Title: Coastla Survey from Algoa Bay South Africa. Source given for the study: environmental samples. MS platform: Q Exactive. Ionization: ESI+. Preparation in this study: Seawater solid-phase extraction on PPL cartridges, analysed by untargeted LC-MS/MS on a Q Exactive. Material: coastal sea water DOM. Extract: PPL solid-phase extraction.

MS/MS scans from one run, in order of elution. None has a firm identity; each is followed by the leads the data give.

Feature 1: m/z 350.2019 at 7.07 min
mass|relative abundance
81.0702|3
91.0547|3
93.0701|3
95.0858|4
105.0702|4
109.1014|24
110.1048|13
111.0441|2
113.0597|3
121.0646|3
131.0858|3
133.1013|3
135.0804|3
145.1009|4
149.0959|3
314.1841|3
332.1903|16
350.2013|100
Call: By mass alone: 149.0959 C10H13O+, 145.1009 C11H13+, 135.0804 C9H11O+, 133.1013 C10H13+, 131.0858 C10H11+, 121.0646 C8H9O+, 113.0597 C6H9O2+, 111.0441 C6H7O2+, 109.1014 C8H13+, 105.0702 C8H9+, 95.0858 C7H11+, 93.0701 C7H9+, 91.0547 C7H7+, 81.0702 C6H9+.

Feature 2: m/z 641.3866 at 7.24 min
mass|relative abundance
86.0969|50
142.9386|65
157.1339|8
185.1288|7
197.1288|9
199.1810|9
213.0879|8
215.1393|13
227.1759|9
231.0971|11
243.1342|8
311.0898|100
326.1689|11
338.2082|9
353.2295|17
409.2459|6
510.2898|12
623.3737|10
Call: By mass alone: 157.1339 C8H17N2O+, 86.0969 C5H12N+.

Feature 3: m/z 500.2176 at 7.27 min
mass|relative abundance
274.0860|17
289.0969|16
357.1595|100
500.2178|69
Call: Best ion formula, uncertain: C29H30N3O5+.
Fragment ions: 274.0860 C18H12NO2+ | 289.0969 C18H13N2O2+ | 357.1595 C23H21N2O2+ | 500.2178 C29H30N3O5+ (precursor)
